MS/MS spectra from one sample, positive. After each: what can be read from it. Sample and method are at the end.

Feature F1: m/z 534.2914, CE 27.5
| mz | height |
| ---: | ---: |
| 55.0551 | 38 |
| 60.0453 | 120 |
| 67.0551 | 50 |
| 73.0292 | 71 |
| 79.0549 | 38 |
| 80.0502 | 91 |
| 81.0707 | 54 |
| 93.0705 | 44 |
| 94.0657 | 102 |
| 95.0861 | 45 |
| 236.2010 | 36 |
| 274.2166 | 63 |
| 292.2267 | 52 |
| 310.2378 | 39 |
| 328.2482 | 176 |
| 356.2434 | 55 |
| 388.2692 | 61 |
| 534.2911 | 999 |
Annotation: Best ion formula, uncertain: C25H44NO11+. Confidence 0.76.
Fragment ions: 55.0551 C4H7+ | 60.0453 C2H6NO+ | 67.0551 C5H7+ | 73.0292 C3H5O2+ | 79.0549 C6H7+ | 80.0502 C5H6N+ | 81.0707 C6H9+ | 93.0705 C7H9+ | 94.0657 C6H8N+ | 95.0861 C7H11+ | 236.2010 C15H26NO+ | 274.2166 C18H28NO+ | 310.2378 C18H32NO3+ | 356.2434 C19H34NO5+ | 534.2911 C25H44NO11+ (precursor)

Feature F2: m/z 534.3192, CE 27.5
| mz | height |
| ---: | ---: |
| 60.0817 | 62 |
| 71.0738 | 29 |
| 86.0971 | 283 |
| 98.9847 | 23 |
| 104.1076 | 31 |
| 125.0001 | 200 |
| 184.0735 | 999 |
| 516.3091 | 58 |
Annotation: Likely the lipid PC 18:2 (C26H48NO8P, [M+H]+). Confidence 0.72.
Fragment ions: 60.0817 C3H10N+ | 86.0971 C5H12N+ | 125.0001 C2H6O4P+ | 184.0735 C5H15NO4P+ | 516.3091 C26H47NO7P+ (loss of H2O)

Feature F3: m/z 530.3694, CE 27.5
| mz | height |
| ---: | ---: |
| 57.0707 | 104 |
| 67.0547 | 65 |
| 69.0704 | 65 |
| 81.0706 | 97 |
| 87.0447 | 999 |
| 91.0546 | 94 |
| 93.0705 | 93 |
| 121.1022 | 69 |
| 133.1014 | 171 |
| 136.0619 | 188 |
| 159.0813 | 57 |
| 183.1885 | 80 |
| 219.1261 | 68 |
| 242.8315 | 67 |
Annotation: Fragments with one fitting formula: 136.0619 C5H6N5+, 133.1014 C10H13+, 93.0705 C7H9+, 91.0546 C7H7+, 87.0447 C4H7O2+, 81.0706 C6H9+, 69.0704 C5H9+, 67.0547 C5H7+. Often a marker: 136.0619 (protonated adenine); isomers are possible. Formula: undetermined. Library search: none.

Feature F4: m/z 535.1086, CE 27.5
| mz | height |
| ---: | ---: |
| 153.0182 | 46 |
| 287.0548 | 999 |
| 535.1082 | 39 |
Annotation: The ion is C24H23O14+.

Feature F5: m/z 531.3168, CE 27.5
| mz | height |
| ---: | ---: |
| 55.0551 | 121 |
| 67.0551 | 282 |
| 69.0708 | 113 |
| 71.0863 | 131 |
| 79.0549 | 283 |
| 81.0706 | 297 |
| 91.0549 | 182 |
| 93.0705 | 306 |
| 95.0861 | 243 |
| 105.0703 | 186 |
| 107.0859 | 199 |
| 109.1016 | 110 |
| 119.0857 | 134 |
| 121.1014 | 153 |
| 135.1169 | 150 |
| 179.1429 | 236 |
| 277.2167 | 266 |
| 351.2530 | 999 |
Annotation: A weak lead: MGMG 18:3;O, C27H46O10, [M+H]+. Confidence 0.54.
Fragment ions: 55.0551 C4H7+ | 67.0551 C5H7+ | 69.0708 C5H9+ | 71.0863 C5H11+ | 79.0549 C6H7+ | 81.0706 C6H9+ | 91.0549 C7H7+ | 93.0705 C7H9+ | 95.0861 C7H11+ | 105.0703 C8H9+ | 107.0859 C8H11+ | 109.1016 C8H13+ | 119.0857 C9H11+ | 121.1014 C9H13+ | 135.1169 C10H15+ | 179.1429 C12H19O+ | 277.2167 C18H29O2+ | 351.2530 C21H35O4+

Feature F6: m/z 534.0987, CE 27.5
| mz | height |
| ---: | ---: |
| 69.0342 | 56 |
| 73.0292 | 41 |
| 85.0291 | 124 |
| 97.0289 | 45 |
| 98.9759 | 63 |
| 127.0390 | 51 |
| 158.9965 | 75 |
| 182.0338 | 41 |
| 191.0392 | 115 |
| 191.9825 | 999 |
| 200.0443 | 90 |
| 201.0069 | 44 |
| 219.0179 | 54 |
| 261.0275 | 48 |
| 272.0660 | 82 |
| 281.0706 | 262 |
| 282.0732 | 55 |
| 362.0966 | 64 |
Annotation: Fragments with one fitting formula: 127.0390 C6H7O3+, 85.0291 C4H5O2+, 69.0342 C4H5O+. Formula: undetermined. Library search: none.

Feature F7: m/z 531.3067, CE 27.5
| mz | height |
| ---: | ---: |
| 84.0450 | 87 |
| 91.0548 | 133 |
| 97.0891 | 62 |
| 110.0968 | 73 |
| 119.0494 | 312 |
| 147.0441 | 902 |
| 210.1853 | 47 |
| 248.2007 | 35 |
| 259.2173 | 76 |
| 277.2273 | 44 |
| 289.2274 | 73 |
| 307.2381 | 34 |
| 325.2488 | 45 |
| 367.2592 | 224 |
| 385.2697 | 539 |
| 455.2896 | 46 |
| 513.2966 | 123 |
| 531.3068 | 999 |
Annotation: Best ion formula, uncertain: C29H43N2O7+. Confidence 0.83.
Fragment ions: 84.0450 C4H6NO+ | 91.0548 C7H7+ | 110.0968 C7H12N+ | 119.0494 C8H7O+ | 147.0441 C9H7O2+ | 210.1853 C13H24NO+ | 259.2173 C17H27N2+ | 289.2274 C18H29N2O+ | 325.2488 C18H33N2O3+ | 367.2592 C20H35N2O4+ | 513.2966 C29H41N2O6+ (loss of H2O) | 531.3068 C29H43N2O7+ (precursor)

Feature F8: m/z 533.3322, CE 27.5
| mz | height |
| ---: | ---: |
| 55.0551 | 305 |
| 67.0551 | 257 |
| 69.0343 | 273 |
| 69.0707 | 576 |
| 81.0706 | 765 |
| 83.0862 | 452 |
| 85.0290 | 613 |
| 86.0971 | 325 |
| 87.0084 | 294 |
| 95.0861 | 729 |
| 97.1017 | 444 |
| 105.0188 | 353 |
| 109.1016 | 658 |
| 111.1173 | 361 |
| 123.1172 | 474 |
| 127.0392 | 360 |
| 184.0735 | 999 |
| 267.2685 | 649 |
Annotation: Fragments with one fitting formula: 127.0392 C6H7O3+, 123.1172 C9H15+, 111.1173 C8H15+, 109.1016 C8H13+, 105.0188 C3H5O4+, 97.1017 C7H13+, 95.0861 C7H11+, 87.0084 C3H3O3+, 86.0971 C5H12N+, 85.0290 C4H5O2+, 83.0862 C6H11+, 81.0706 C6H9+. Formula: undetermined. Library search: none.

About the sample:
Study organism: Broussonetia papyrifera
Instrument: Q Exactive
Study: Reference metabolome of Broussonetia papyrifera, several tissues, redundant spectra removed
